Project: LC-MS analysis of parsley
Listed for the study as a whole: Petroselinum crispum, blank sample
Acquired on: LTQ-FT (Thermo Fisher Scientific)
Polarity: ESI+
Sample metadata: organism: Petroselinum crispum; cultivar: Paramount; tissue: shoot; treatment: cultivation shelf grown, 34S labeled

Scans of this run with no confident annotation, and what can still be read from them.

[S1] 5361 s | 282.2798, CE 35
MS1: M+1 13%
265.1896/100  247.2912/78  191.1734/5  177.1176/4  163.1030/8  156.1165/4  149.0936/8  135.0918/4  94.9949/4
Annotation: Ion formula probably C18H36NO+. This scan alone may not settle the call. Much of the strong signal is not assigned to this ion.

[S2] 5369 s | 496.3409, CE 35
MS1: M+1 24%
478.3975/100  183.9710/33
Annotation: Ion formula probably C24H51NO7P+. This scan alone may not settle the call. Much of the strong signal is not assigned to this ion.

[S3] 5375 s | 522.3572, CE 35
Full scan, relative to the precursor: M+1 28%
504.4197/66  184.0002/100(C3H7NO6P+)
Annotation: The ion is C26H53NO7P+. This scan alone may not settle the call. (p = 0.90)

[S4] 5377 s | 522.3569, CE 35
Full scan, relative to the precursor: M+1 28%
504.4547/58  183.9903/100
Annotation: The ion is C26H53NO7P+. This scan alone may not settle the call.

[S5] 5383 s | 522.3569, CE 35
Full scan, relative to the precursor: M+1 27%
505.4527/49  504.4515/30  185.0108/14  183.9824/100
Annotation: The ion is C26H53NO7P+. This scan alone may not settle the call. Much of the strong signal is not assigned to this ion.

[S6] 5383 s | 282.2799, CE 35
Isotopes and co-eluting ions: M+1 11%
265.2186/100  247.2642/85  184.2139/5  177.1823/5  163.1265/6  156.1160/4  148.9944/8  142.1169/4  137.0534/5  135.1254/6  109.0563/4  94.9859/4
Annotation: Ion formula probably C18H36NO+. This scan alone may not settle the call. Much of the strong signal is not assigned to this ion.

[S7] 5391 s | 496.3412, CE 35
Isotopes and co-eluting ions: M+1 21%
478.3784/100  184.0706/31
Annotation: Ion formula probably C24H51NO7P+. This scan alone may not settle the call. Much of the strong signal is not assigned to this ion.

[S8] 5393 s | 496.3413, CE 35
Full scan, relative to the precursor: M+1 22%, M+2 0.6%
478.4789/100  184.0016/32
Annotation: Ion formula probably C24H51NO7P+. This scan alone may not settle the call. Much of the strong signal is not assigned to this ion.

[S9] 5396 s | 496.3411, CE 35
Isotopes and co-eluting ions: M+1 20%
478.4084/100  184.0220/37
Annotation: Ion formula probably C24H51NO7P+. This scan alone may not settle the call. Much of the strong signal is not assigned to this ion.

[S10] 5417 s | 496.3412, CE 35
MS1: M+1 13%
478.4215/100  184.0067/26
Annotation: Ion formula probably C24H51NO7P+. This scan alone may not settle the call. Much of the strong signal is not assigned to this ion.

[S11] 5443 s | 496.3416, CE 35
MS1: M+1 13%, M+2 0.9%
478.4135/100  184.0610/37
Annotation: Ion formula probably C24H51NO7P+. This scan alone may not settle the call. Much of the strong signal is not assigned to this ion.

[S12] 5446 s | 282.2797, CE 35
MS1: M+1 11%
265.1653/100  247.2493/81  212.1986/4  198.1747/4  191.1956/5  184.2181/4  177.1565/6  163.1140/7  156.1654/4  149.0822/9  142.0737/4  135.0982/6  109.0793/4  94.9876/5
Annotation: Ion formula probably C18H36NO+. This scan alone may not settle the call. Much of the strong signal is not assigned to this ion.

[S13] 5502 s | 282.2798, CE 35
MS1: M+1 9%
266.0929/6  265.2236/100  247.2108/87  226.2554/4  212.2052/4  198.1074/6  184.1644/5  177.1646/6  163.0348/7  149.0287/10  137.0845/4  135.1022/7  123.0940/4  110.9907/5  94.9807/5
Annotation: Ion formula probably C18H36NO+. This scan alone may not settle the call. Much of the strong signal is not assigned to this ion.

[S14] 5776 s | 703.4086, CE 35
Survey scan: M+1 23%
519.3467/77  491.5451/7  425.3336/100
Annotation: Ranked ion formulas (unconfirmed): C38H60N2O8P+ (79% of fragment height).

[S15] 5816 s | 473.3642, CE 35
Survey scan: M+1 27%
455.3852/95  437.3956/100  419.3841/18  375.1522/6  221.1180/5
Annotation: Ion formula probably C30H49O4+. This scan alone may not settle the call. Much of the strong signal is not assigned to this ion.

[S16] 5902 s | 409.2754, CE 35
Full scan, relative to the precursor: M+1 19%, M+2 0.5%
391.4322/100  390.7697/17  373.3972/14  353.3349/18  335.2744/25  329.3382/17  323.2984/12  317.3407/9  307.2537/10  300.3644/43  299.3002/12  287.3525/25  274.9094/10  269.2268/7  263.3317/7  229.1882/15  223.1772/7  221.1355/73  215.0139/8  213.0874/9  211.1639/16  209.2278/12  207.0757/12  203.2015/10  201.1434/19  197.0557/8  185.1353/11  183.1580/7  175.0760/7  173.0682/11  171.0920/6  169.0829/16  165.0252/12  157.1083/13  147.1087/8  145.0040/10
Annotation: Losses from the precursor: C2H2O3 to 335.2744.
